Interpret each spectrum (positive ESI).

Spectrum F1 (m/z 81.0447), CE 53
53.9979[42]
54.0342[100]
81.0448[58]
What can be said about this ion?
Neutral losses: HCN to 54.0342. Likely formula C4H4N2 ([M+H]+, ion C4H5N2+). tR 11.0 min.
Possible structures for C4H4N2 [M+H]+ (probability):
  Pyrimidine, c1cncnc1 0.29
  Pyridazine, c1ccnnc1 0.07
  Pyrazine, c1cnccn1 0.07
  not listed 0.57

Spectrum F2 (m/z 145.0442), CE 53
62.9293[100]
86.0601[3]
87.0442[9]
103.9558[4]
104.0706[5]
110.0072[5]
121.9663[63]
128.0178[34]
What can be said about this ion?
Neutral losses: NH3 to 128.0178. The spectrum may be mixed. tR 11.0 min.

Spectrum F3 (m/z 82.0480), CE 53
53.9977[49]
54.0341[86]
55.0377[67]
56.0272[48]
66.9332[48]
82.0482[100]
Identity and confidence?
Neutral losses: HCN to 55.0377. Ion formula C4H5N2+; adduct and structure open. The selected precursor is its M+1 isotope peak. The spectrum may be mixed. tR 10.9 min.

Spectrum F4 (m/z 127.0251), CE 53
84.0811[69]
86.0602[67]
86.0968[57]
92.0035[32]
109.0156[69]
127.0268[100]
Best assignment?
Neutral losses: H2O to 109.0156. Ion formula probably C2H8NO3S+. The selected precursor is its M+1 isotope peak. tR 11.0 min.

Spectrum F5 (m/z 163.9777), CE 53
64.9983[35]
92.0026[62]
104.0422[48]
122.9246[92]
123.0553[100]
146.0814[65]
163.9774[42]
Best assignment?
Ion formula C2H7KNO3S+; adduct and structure open. This ion alone may not settle the call. Some main peaks are unassigned, so the spectrum may be mixed. tR 10.9 min.

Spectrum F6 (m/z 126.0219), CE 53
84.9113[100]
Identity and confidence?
Ion formula C2H8NO3S+; adduct and structure open. This scan alone may not settle the call. Some main peaks are unassigned, so the spectrum may be mixed. The spectrum may be mixed. tR 10.9 min.

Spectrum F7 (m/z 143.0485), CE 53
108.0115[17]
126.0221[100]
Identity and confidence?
Neutral losses: NH3 to 126.0221, H2O + NH3 to 108.0115. Assigned ions: 126.0221 C2H8NO3S+, 108.0115 C2H6NO2S+. [M+NH4]+ of C2H7NO3S, probably Taurine, NCCS(=O)(=O)O. tR 10.9 min.
Possible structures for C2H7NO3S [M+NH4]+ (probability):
  Taurine, NCCS(=O)(=O)O 0.78
  not listed 0.22

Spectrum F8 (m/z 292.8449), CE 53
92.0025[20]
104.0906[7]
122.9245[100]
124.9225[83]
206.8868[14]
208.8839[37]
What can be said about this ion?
Reads as inorganic or metal-containing ion. tR 10.9 min.

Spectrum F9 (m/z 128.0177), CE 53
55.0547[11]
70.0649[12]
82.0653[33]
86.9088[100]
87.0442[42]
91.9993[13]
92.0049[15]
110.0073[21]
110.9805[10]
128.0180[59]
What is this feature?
Neutral losses: H2O to 110.0073. tR 10.9 min.

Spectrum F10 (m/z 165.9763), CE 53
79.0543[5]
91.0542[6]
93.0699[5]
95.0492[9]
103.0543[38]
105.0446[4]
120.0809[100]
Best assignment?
No confident match or formula. The spectrum may be mixed. tR 11.0 min.

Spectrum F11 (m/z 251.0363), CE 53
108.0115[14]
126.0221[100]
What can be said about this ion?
Ion formula C4H15N2O6S2+; adduct and structure open. tR 11.0 min.

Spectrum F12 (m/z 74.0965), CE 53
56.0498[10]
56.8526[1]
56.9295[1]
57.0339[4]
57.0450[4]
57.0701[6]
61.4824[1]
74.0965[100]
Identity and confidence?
Neutral losses: NH3 to 57.0701. Ion formula C4H12N+; adduct and structure open. tR 11.0 min.

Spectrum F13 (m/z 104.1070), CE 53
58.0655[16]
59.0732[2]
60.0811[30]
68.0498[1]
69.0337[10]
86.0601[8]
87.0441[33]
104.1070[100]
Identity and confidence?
Neutral losses: C2H6O to 58.0655. Ion formula C5H14NO+; adduct and structure open. tR 11.0 min.

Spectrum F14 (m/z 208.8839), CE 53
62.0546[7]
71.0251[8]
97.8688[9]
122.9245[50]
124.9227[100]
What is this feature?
Reads as inorganic or metal-containing ion. tR 10.9 min.

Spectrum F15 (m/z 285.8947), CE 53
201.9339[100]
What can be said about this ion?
Reads as inorganic or metal-containing ion. tR 10.9 min.

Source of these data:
Acquired on: Thermo Q Exactive Orbitrap
Run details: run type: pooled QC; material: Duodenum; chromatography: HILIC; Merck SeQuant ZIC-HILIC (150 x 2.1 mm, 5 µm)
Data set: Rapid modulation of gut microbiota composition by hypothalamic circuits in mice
